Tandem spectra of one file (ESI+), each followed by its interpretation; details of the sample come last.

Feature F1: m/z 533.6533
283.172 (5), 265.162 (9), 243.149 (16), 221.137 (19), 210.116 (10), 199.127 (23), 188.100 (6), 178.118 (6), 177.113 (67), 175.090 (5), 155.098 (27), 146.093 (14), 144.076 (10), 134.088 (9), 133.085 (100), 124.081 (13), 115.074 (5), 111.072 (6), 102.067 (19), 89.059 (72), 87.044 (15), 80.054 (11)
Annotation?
Fragments with one fitting formula: 89.059 C4H9O2+, 87.044 C4H7O2+. Possible markers: 89.059 (polyethylene glycol unit). No formula scored well. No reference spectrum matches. Retention 242 s.

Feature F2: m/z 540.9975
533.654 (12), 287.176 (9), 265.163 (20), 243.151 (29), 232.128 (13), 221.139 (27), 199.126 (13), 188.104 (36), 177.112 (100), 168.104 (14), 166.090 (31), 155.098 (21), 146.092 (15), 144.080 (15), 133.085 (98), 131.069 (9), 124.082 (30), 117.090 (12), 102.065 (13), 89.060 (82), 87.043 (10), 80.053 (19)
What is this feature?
Fragments with one fitting formula: 144.080 C10H10N+, 102.065 C3H8N3O+, 89.060 C4H9O2+. Possible markers: 89.060 (polyethylene glycol unit). No formula scored well. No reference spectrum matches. Retention 242 s.

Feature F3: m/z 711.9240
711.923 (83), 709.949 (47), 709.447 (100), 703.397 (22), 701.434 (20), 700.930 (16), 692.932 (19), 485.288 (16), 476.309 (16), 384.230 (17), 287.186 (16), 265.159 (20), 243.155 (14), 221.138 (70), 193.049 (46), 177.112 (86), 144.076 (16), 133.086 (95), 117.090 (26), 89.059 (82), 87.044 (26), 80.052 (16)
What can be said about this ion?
Fragments with one fitting formula: 144.076 C5H10N3O2+, 89.059 C4H9O2+, 87.044 C4H7O2+. Possible markers: 89.059 (polyethylene glycol unit). No formula scored well. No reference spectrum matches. Retention 236 s.

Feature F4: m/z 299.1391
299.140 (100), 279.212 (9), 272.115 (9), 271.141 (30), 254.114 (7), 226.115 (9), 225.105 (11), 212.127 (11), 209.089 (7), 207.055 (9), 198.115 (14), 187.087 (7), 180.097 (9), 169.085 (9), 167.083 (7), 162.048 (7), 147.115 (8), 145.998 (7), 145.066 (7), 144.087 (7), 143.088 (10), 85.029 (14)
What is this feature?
No formula scored well. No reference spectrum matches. Retention 242 s.

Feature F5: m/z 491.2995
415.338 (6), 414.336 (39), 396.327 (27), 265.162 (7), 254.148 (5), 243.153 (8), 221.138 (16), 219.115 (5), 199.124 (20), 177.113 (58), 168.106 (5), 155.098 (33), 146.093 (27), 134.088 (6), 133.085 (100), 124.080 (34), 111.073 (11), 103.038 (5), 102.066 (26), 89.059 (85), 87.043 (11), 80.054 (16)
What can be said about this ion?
Fragments with one fitting formula: 89.059 C4H9O2+, 87.043 C4H7O2+. Possible markers: 89.059 (polyethylene glycol unit). No formula scored well. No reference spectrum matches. Retention 238 s.

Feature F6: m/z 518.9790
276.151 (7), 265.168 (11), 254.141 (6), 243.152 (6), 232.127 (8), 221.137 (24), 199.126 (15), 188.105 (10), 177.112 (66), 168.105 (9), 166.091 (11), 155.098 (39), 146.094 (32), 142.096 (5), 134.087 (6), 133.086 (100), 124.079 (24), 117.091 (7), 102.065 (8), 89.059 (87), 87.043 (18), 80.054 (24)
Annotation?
Fragments with one fitting formula: 133.086 C6H13O3+, 117.091 C6H13O2+, 102.065 C3H8N3O+, 89.059 C4H9O2+, 87.043 C4H7O2+. Possible markers: 133.086 (polyethylene glycol unit), 89.059 (polyethylene glycol unit). No formula scored well. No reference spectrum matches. Retention 240 s.

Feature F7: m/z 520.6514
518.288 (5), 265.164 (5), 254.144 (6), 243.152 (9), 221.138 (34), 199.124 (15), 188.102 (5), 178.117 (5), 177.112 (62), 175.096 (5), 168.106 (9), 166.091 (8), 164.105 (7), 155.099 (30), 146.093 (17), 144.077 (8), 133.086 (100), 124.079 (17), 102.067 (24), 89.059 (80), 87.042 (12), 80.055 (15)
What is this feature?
Fragments with one fitting formula: 133.086 C6H13O3+, 89.059 C4H9O2+. Possible markers: 133.086 (polyethylene glycol unit), 89.059 (polyethylene glycol unit). No formula scored well. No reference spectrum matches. Retention 240 s.

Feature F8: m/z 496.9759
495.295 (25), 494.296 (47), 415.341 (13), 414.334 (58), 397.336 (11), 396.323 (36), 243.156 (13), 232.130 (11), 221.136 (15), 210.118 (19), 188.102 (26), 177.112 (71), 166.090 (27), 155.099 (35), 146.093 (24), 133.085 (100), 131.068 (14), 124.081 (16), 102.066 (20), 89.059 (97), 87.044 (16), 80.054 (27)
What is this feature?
Fragments with one fitting formula: 133.085 C6H13O3+, 89.059 C4H9O2+, 87.044 C4H7O2+. Possible markers: 133.085 (polyethylene glycol unit), 89.059 (polyethylene glycol unit). No formula scored well. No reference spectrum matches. Retention 238 s.

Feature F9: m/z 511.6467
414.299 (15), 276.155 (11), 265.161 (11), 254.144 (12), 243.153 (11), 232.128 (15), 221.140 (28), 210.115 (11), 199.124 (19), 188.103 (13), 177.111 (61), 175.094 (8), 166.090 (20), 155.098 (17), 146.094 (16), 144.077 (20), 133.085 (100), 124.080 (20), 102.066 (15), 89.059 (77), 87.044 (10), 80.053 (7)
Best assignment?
Fragments with one fitting formula: 89.059 C4H9O2+, 87.044 C4H7O2+. Possible markers: 89.059 (polyethylene glycol unit). No formula scored well. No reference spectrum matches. Retention 239 s.

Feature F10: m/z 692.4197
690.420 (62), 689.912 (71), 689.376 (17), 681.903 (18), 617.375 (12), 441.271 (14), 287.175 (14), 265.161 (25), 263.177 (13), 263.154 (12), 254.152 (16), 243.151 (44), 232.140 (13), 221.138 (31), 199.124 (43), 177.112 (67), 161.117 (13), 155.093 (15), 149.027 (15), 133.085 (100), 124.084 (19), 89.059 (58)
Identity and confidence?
Tentative composition C34H62NO13+. A better scan would help confirm this. Retention 236 s.

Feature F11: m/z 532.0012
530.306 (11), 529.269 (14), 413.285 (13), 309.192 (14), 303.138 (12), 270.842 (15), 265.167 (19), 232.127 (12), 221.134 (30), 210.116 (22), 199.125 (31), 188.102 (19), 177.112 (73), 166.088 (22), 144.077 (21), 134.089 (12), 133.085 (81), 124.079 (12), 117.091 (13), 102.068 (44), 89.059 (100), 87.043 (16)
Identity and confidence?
Fragments with one fitting formula: 117.091 C6H13O2+, 89.059 C4H9O2+, 87.043 C4H7O2+. Possible markers: 89.059 (polyethylene glycol unit). No formula scored well. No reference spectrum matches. Retention 241 s.

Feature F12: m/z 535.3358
535.337 (100, C29H47N2O7+ precursor), 533.318 (8), 533.292 (6), 518.329 (15), 517.327 (34, C29H45N2O6+), 500.300 (9, C29H42NO6+), 499.311 (9), 464.282 (8), 371.260 (11, C27H33N+•), 353.248 (21), 336.243 (6), 335.240 (20, C17H35O6+), 317.227 (9), 227.141 (8, C16H19O+), 188.106 (9, C12H14NO+), 177.110 (11), 170.059 (12, C11H8NO+), 147.077 (17), 133.085 (12), 130.049 (23, C5H8NO3+), 129.065 (23, C5H9N2O2+), 89.059 (10)
What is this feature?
Tentative composition C29H47N2O7+. Class: Steroids and steroid derivatives. (p = 0.60). Retention 239 s.

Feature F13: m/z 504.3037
502.269 (9), 285.164 (6), 254.142 (6), 243.150 (14), 232.127 (15), 222.140 (8), 221.139 (12, C13H19NO2+•), 210.119 (28), 199.125 (9), 188.103 (13), 177.111 (67, C8H17O4+), 166.092 (27), 155.099 (23), 144.077 (30), 134.090 (8), 133.085 (100, C6H13O3+), 124.081 (27), 120.078 (6), 102.068 (20), 89.059 (74, C4H9O2+), 87.042 (16), 80.054 (10)
Which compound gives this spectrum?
Tentative composition C21H46NO12+. A better scan would help confirm this. (p = 0.72). Retention 238 s.

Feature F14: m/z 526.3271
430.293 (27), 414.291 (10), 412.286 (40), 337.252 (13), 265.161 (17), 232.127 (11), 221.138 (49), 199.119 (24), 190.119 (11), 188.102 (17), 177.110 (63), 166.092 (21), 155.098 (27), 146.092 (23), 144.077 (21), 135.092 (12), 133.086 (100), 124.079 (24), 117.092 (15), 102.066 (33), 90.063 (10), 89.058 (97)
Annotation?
Fragments with one fitting formula: 133.086 C6H13O3+, 89.058 C4H9O2+. Possible markers: 133.086 (polyethylene glycol unit), 89.058 (polyethylene glycol unit). No formula scored well. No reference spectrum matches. Retention 241 s.

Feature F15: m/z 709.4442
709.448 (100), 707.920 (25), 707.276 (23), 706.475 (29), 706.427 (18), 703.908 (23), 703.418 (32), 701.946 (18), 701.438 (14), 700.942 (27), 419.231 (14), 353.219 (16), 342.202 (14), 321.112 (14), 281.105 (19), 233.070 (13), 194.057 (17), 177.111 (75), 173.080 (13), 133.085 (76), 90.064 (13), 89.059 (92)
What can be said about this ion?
Fragments with one fitting formula: 133.085 C6H13O3+, 89.059 C4H9O2+. Possible markers: 133.085 (polyethylene glycol unit), 89.059 (polyethylene glycol unit). No formula scored well. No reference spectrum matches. Retention 236 s.

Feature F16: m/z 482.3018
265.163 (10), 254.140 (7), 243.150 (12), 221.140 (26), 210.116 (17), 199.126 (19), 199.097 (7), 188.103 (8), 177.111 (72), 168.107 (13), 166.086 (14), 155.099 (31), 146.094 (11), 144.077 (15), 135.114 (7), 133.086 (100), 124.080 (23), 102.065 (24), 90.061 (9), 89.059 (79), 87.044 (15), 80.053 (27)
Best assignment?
Fragments with one fitting formula: 89.059 C4H9O2+, 87.044 C4H7O2+. Possible markers: 89.059 (polyethylene glycol unit). No formula scored well. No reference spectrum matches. Retention 237 s.

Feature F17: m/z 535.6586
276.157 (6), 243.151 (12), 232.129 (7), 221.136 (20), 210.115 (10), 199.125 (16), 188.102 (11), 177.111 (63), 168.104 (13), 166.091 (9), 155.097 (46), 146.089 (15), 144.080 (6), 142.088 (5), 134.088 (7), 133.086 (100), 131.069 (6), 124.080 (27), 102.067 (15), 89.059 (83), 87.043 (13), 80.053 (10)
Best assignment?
Fragments with one fitting formula: 144.080 C10H10N+, 133.086 C6H13O3+, 89.059 C4H9O2+, 87.043 C4H7O2+. Possible markers: 133.086 (polyethylene glycol unit), 89.059 (polyethylene glycol unit). No formula scored well. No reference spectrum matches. Retention 242 s.

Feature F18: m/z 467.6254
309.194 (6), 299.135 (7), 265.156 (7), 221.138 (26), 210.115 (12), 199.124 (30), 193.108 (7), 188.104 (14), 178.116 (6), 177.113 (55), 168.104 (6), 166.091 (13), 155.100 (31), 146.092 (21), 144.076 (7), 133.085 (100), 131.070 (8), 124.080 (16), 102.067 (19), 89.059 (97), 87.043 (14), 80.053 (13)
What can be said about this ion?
Fragments with one fitting formula: 144.076 C5H10N3O2+, 133.085 C6H13O3+, 131.070 C6H11O3+, 89.059 C4H9O2+, 87.043 C4H7O2+. Possible markers: 133.085 (polyethylene glycol unit), 89.059 (polyethylene glycol unit). No formula scored well. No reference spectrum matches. Retention 235 s.

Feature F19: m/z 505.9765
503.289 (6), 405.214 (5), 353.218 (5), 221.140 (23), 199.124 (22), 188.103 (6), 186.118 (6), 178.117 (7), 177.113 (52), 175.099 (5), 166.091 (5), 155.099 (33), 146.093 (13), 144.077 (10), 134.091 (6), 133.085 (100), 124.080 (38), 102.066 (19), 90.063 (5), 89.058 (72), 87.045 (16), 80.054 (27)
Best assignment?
Fragments with one fitting formula: 89.058 C4H9O2+. Possible markers: 89.058 (polyethylene glycol unit). No formula scored well. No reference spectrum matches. Retention 240 s.

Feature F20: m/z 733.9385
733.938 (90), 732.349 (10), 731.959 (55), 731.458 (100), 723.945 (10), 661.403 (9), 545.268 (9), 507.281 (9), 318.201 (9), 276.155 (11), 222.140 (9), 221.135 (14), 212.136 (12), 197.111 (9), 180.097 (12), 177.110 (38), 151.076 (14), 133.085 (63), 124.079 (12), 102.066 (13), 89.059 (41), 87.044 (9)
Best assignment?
Fragments with one fitting formula: 133.085 C6H13O3+, 89.059 C4H9O2+, 87.044 C4H7O2+. Possible markers: 133.085 (polyethylene glycol unit), 89.059 (polyethylene glycol unit). No formula scored well. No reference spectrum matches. Retention 237 s.

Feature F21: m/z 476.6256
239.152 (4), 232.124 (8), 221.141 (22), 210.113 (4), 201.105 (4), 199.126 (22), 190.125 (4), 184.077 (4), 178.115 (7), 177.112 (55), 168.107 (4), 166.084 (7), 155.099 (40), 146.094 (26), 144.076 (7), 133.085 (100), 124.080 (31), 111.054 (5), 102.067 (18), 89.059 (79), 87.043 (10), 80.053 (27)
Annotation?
Fragments with one fitting formula: 133.085 C6H13O3+, 89.059 C4H9O2+. Possible markers: 133.085 (polyethylene glycol unit), 89.059 (polyethylene glycol unit). No formula scored well. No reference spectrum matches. Retention 237 s.

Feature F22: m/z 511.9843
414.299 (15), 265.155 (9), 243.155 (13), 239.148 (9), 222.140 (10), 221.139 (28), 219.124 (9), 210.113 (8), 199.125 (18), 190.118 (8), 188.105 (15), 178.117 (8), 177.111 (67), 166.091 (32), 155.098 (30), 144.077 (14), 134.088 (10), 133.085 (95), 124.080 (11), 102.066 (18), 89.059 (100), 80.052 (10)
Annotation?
Fragments with one fitting formula: 89.059 C4H9O2+. Possible markers: 89.059 (polyethylene glycol unit). No formula scored well. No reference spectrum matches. Retention 240 s.

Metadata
Organism: Homo sapiens
Instrument: maXis impact HD
Preparation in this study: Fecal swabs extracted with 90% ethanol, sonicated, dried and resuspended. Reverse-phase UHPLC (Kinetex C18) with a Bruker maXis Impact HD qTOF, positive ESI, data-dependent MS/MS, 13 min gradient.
Extract: 90% ethanol-water
Method: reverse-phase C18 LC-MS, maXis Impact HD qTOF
Material: stool (fecal swab)
Project: American Gut Phase 1 - Metabolomics
